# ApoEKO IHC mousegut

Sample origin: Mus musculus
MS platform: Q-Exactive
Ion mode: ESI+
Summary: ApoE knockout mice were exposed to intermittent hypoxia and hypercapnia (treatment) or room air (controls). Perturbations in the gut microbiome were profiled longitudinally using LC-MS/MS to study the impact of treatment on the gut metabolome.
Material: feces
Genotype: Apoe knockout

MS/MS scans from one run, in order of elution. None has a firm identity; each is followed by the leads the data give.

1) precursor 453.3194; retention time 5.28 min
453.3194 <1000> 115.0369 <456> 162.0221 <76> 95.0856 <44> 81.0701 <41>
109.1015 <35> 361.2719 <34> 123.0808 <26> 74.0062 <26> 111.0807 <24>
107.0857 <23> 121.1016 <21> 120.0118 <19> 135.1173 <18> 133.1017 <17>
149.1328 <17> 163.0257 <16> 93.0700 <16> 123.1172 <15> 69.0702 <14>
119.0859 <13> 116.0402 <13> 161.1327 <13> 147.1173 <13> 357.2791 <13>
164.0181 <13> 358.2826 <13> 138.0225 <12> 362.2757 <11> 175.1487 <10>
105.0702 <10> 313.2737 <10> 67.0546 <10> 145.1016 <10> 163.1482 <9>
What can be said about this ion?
Best ion formula, uncertain: C24H46NaO6+. (p = 0.54).
Annotated peaks: 81.0701 = C6H9+ | 95.0856 = C7H11+ | 107.0857 = C8H11+ | 109.1015 = C8H13+ | 111.0807 = C7H11O+ | 115.0369 = C3H8NaO3+ | 121.1016 = C9H13+ | 123.0808 = C8H11O+ | 361.2719 = C21H38NaO3+ (loss of C3H8O3) | 453.3194 = C24H46NaO6+ (precursor)

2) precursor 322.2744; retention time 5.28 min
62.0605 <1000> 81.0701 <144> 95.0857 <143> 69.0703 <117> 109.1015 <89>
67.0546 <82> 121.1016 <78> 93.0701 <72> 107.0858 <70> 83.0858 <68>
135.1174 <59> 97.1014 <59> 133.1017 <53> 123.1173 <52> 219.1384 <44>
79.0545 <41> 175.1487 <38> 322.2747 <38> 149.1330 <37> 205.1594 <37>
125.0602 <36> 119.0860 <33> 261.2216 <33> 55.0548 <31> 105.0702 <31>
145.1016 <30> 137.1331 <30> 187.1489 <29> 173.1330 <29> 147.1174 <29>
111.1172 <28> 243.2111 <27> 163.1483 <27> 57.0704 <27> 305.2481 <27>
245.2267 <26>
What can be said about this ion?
Tentatively the lipid NAE 18:3 (C20H35NO2, [M+H]+). (p = 0.96).
Annotated peaks: 62.0605 = C2H8NO+ | 67.0546 = C5H7+ | 69.0703 = C5H9+ | 79.0545 = C6H7+ | 81.0701 = C6H9+ | 83.0858 = C6H11+ | 93.0701 = C7H9+ | 95.0857 = C7H11+ | 97.1014 = C7H13+ | 107.0858 = C8H11+ | 109.1015 = C8H13+ | 121.1016 = C9H13+ | 123.1173 = C9H15+ | 133.1017 = C10H13+ | 135.1174 = C10H15+ | 322.2747 = C20H36NO2+ (precursor)

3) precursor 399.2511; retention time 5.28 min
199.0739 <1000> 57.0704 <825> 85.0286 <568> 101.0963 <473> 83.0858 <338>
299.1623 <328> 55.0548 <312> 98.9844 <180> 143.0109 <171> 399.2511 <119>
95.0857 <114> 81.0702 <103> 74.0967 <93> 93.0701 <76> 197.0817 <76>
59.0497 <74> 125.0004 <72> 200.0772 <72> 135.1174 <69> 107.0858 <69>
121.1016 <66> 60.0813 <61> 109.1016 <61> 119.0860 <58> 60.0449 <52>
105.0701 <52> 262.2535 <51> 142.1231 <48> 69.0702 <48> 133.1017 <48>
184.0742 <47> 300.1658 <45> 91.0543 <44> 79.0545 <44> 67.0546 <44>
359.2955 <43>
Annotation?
[M+H]+ of C18H39O7P, probably Tri(butoxyethyl)phosphate, CCCCOCCOP(=O)(OCCOCCCC)OCCOCCCC. (p = 0.83).
Candidates for C18H39O7P [M+H]+, with the chance of each: Tri(butoxyethyl)phosphate, CCCCOCCOP(=O)(OCCOCCCC)OCCOCCCC 0.83 | other 0.17
Annotated peaks: 55.0548 = C4H7+ | 57.0704 = C4H9+ | 59.0497 = C3H7O+ | 67.0546 = C5H7+ | 69.0702 = C5H9+ | 79.0545 = C6H7+ | 81.0702 = C6H9+ | 83.0858 = C6H11+ | 85.0286 = C4H5O2+ | 91.0543 = C7H7+ | 93.0701 = C7H9+ | 95.0857 = C7H11+ | 98.9844 = H4O4P+ | 101.0963 = C6H13O+ | 105.0701 = C8H9+ | 107.0858 = C8H11+ | 109.1016 = C8H13+ | 119.0860 = C9H11+ | 121.1016 = C9H13+ | 125.0004 = C2H6O4P+ | 133.1017 = C10H13+ | 135.1174 = C10H15+ | 143.0109 = C2H8O5P+ | 197.0817 = C10H13O4+ | 199.0739 = C6H16O5P+ | 299.1623 = C12H28O6P+ | 399.2511 = C18H40O7P+ (precursor)

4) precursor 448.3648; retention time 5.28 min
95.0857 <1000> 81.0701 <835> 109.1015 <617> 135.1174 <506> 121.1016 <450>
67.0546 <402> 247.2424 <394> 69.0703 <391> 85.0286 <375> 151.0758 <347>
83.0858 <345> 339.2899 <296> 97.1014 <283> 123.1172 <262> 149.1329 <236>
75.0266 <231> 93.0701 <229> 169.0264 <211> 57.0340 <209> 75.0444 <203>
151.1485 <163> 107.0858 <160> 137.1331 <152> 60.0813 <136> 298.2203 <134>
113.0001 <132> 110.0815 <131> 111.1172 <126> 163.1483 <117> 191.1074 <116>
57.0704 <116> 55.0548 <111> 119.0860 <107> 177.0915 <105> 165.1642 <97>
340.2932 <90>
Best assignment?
Best ion formula, uncertain: C24H50NO6+. (p = 0.68).
Annotated peaks: 55.0548 = C4H7+ | 57.0340 = C3H5O+ | 57.0704 = C4H9+ | 67.0546 = C5H7+ | 69.0703 = C5H9+ | 75.0444 = C3H7O2+ | 81.0701 = C6H9+ | 83.0858 = C6H11+ | 85.0286 = C4H5O2+ | 93.0701 = C7H9+ | 95.0857 = C7H11+ | 97.1014 = C7H13+ | 107.0858 = C8H11+ | 109.1015 = C8H13+ | 111.1172 = C8H15+ | 119.0860 = C9H11+ | 121.1016 = C9H13+ | 123.1172 = C9H15+ | 135.1174 = C10H15+ | 137.1331 = C10H17+ | 149.1329 = C11H17+ | 151.0758 = C9H11O2+ | 151.1485 = C11H19+ | 163.1483 = C12H19+ | 165.1642 = C12H21+ | 177.0915 = C11H13O2+ | 191.1074 = C12H15O2+ | 339.2899 = C21H39O3+

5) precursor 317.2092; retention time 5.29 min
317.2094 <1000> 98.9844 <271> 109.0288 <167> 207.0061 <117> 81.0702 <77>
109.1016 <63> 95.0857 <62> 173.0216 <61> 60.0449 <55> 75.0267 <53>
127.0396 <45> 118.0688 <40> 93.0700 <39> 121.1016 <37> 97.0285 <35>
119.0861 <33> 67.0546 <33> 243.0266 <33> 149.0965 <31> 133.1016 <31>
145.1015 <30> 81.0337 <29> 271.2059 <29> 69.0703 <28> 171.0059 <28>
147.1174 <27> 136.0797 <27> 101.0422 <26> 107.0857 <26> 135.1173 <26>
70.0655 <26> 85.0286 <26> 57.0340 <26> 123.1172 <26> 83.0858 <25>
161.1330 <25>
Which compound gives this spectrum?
Likely formula C18H30O3 ([M+Na]+, ion C18H30NaO3+). A better scan would help confirm this. (p = 0.72).
Annotated peaks: 57.0340 = C3H5O+ | 67.0546 = C5H7+ | 69.0703 = C5H9+ | 81.0337 = C5H5O+ | 81.0702 = C6H9+ | 83.0858 = C6H11+ | 85.0286 = C4H5O2+ | 93.0700 = C7H9+ | 95.0857 = C7H11+ | 97.0285 = C5H5O2+ | 107.0857 = C8H11+ | 109.0288 = C6H5O2+ | 109.1016 = C8H13+ | 119.0861 = C9H11+ | 121.1016 = C9H13+ | 123.1172 = C9H15+ | 127.0396 = C6H7O3+ | 133.1016 = C10H13+ | 135.1173 = C10H15+ | 145.1015 = C11H13+ | 147.1174 = C11H15+ | 149.0965 = C10H13O+ | 161.1330 = C12H17+ | 317.2094 = C18H30NaO3+ (precursor)

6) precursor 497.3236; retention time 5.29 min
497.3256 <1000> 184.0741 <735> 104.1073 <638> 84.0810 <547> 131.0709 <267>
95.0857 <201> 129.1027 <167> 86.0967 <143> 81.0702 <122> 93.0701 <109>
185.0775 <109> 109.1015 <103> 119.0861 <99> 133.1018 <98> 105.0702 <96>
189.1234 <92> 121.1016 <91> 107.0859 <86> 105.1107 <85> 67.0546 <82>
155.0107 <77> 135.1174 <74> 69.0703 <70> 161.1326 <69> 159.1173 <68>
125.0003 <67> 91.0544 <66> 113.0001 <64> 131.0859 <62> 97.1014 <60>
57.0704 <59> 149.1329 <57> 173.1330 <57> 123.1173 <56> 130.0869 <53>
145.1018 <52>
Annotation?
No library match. No confident formula. Fragments with one fitting formula: 173.1330 C13H17+, 161.1326 C12H17+, 159.1173 C12H15+, 149.1329 C11H17+, 145.1018 C11H13+, 135.1174 C10H15+, 133.1018 C10H13+, 131.0859 C10H11+, 131.0709 C6H11O3+, 130.0869 C6H12NO2+, 129.1027 C6H13N2O+, 123.1173 C9H15+, 121.1016 C9H13+, 119.0861 C9H11+, 109.1015 C8H13+, 107.0859 C8H11+, 105.0702 C8H9+, 104.1073 C5H14NO+, 97.1014 C7H13+, 95.0857 C7H11+, 93.0701 C7H9+, 91.0544 C7H7+, 86.0967 C5H12N+, 84.0810 C5H10N+, 81.0702 C6H9+, 69.0703 C5H9+, 67.0546 C5H7+, 57.0704 C4H9+. Possible markers: 104.1073 (choline), 84.0810 (lysine or pipecolate immonium).

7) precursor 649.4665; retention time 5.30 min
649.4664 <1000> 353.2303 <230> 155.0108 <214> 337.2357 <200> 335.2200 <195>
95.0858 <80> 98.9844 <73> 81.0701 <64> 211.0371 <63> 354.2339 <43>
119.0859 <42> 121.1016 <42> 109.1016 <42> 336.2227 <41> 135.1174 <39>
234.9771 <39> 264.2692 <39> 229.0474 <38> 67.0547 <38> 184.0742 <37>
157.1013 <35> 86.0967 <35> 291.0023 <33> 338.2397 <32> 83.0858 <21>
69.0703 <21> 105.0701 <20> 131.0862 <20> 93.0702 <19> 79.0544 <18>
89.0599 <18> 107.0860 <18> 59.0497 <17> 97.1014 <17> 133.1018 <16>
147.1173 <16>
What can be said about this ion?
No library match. No confident formula. Fragments with one fitting formula: 157.1013 C12H13+, 147.1173 C11H15+, 135.1174 C10H15+, 133.1018 C10H13+, 131.0862 C10H11+, 121.1016 C9H13+, 119.0859 C9H11+, 109.1016 C8H13+, 107.0860 C8H11+, 105.0701 C8H9+, 97.1014 C7H13+, 95.0858 C7H11+, 93.0702 C7H9+, 89.0599 C4H9O2+, 86.0967 C5H12N+, 83.0858 C6H11+, 81.0701 C6H9+, 79.0544 C6H7+, 69.0703 C5H9+, 67.0547 C5H7+, 59.0497 C3H7O+.

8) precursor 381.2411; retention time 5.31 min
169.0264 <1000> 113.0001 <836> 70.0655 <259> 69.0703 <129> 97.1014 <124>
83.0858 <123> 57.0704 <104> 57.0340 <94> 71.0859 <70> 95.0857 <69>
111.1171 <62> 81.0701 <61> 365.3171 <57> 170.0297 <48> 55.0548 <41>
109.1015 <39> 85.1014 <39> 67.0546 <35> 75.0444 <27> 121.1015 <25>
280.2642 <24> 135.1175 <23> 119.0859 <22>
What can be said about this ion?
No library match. No confident formula. Fragments with one fitting formula: 111.1171 C8H15+, 97.1014 C7H13+, 95.0857 C7H11+, 83.0858 C6H11+, 81.0701 C6H9+, 71.0859 C5H11+, 70.0655 C4H8N+, 69.0703 C5H9+, 57.0704 C4H9+, 57.0340 C3H5O+. Possible markers: 70.0655 (proline immonium).

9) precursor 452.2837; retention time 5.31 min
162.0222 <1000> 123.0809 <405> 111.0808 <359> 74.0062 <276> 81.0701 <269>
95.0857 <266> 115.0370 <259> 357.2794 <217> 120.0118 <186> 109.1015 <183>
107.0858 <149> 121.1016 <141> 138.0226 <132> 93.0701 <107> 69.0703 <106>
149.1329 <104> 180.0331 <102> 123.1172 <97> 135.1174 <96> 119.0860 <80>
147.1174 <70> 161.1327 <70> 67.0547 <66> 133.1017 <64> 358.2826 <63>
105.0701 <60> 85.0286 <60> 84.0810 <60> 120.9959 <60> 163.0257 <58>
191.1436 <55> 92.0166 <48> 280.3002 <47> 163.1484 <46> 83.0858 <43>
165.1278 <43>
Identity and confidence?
Best ion formula, uncertain: C25H42NO4S+. A better scan would help confirm this. (p = 0.72).
Candidates for C25H41NO4S [M+H]+, with the chance of each: CC(=O)NC(CS(=O)CC=C(C)CCC=C(C)CCC=C(C)CCC=C(C)C)C(=O)O 0.33 | other 0.67
Annotated peaks: 67.0547 = C5H7+ | 69.0703 = C5H9+ | 74.0062 = C2H4NS+ | 81.0701 = C6H9+ | 83.0858 = C6H11+ | 84.0810 = C5H10N+ | 85.0286 = C4H5O2+ | 92.0166 = C2H6NOS+ | 93.0701 = C7H9+ | 95.0857 = C7H11+ | 105.0701 = C8H9+ | 107.0858 = C8H11+ | 109.1015 = C8H13+ | 111.0808 = C7H11O+ | 119.0860 = C9H11+ | 120.0118 = C3H6NO2S+ | 120.9959 = C3H5O3S+ | 121.1016 = C9H13+ | 123.0809 = C8H11O+ | 123.1172 = C9H15+ | 133.1017 = C10H13+ | 135.1174 = C10H15+ | 138.0226 = C3H8NO3S+ | 147.1174 = C11H15+ | 149.1329 = C11H17+ | 161.1327 = C12H17+ | 162.0222 = C5H8NO3S+ | 163.1484 = C12H19+ | 165.1278 = C11H17O+ | 180.0331 = C5H10NO4S+ | 191.1436 = C13H19O+ | 280.3002 = C19H38N+ | 357.2794 = C24H37O2+ (loss of CH5NO2S)

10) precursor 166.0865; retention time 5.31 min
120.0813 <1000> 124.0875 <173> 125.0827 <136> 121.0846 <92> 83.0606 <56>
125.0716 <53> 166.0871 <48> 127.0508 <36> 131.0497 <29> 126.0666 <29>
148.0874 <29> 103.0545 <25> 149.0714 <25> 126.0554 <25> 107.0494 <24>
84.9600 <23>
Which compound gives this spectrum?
[M+H]+ of C9H11NO2, probably Phenylalanine, NC(Cc1ccccc1)C(=O)O. (p = 0.89).
Candidates for C9H11NO2 [M+H]+, with the chance of each: Phenylalanine, NC(Cc1ccccc1)C(=O)O 0.89 | other 0.11
Annotated peaks: 120.0813 = C8H10N+ phenylalanine immonium | 166.0871 = C9H12NO2+ (precursor)

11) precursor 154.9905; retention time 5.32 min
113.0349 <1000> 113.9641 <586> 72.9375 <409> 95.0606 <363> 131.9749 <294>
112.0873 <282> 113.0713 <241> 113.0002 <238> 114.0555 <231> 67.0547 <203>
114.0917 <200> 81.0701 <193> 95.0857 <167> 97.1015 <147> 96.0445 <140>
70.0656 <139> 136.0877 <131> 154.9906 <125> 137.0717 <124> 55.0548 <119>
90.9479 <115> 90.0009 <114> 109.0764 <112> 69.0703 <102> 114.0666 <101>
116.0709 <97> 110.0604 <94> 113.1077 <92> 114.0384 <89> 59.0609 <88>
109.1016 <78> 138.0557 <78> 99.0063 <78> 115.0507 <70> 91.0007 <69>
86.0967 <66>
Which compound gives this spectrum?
Reads as iron adduct ion (FeC4H7N2O+). (p = 0.87)

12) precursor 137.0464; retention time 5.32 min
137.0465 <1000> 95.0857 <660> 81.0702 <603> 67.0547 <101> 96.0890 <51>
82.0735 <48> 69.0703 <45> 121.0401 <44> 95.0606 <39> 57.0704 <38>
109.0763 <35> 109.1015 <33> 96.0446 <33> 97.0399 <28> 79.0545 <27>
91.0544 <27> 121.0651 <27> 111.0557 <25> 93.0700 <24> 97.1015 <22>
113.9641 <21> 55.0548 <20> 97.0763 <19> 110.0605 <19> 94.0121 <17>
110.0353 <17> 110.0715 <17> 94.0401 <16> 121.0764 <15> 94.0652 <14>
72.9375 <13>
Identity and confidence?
Best ion formula, uncertain: C5H5N4O+. A better scan would help confirm this.

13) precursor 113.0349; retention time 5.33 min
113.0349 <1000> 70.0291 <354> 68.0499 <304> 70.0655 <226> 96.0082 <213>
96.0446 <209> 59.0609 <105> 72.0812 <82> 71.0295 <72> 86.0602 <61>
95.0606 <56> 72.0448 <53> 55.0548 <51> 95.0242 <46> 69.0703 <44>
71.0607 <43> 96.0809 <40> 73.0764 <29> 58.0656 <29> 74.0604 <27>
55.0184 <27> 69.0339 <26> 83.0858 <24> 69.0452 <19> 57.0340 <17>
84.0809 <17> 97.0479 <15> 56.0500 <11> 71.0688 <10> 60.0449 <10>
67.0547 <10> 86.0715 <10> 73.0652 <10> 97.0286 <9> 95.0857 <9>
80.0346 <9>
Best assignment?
[M+H]+ of C4H4N2O2; best candidate, uncertain: Uracil, O=c1cc[nH]c(=O)[nH]1.

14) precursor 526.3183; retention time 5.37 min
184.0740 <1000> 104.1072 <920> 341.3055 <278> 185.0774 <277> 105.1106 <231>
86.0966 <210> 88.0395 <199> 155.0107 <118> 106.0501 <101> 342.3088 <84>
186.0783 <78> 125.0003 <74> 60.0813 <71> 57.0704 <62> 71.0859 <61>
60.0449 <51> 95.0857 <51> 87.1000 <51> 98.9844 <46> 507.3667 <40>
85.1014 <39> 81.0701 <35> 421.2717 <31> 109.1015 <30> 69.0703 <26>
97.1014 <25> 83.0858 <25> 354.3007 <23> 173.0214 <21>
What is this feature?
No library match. No confident formula. Fragments with one fitting formula: 106.0501 C3H8NO3+, 104.1072 C5H14NO+, 95.0857 C7H11+, 88.0395 C3H6NO2+, 86.0966 C5H12N+, 71.0859 C5H11+, 60.0813 C3H10N+, 60.0449 C2H6NO+, 57.0704 C4H9+. Possible markers: 104.1072 (choline).

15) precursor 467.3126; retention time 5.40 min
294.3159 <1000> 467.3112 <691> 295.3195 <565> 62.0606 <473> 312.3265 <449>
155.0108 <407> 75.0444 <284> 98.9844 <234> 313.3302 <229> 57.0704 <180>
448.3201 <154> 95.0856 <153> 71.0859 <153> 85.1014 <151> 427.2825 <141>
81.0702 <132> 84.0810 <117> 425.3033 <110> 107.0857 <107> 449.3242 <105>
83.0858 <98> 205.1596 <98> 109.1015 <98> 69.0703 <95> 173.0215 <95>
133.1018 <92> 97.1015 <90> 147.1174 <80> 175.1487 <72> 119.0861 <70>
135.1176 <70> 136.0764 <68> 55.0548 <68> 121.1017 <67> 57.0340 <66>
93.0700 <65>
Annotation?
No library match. No confident formula. Losses from the precursor: C2H2O to 425.3033. Fragments with one fitting formula: 147.1174 C11H15+, 136.0764 C8H10NO+, 135.1176 C10H15+, 133.1018 C10H13+, 121.1017 C9H13+, 119.0861 C9H11+, 109.1015 C8H13+, 107.0857 C8H11+, 97.1015 C7H13+, 95.0856 C7H11+, 93.0700 C7H9+, 85.1014 C6H13+, 84.0810 C5H10N+, 83.0858 C6H11+, 81.0702 C6H9+, 75.0444 C3H7O2+, 71.0859 C5H11+, 69.0703 C5H9+, 62.0606 C2H8NO+, 57.0704 C4H9+, 57.0340 C3H5O+, 55.0548 C4H7+.

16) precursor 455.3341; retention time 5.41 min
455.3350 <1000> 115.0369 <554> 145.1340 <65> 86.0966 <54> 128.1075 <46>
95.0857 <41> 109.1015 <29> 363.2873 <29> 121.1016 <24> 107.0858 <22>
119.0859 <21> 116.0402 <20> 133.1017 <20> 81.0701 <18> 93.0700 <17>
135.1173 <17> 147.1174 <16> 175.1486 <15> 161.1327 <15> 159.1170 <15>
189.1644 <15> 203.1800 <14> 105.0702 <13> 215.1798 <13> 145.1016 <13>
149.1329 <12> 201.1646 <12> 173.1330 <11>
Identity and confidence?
Likely formula C24H48O6 ([M+Na]+, ion C24H48NaO6+). (p = 0.90).
Annotated peaks: 95.0857 = C7H11+ | 109.1015 = C8H13+ | 115.0369 = C3H8NaO3+ | 121.1016 = C9H13+ | 363.2873 = C21H40NaO3+ (loss of C3H8O3) | 455.3350 = C24H48NaO6+ (precursor)
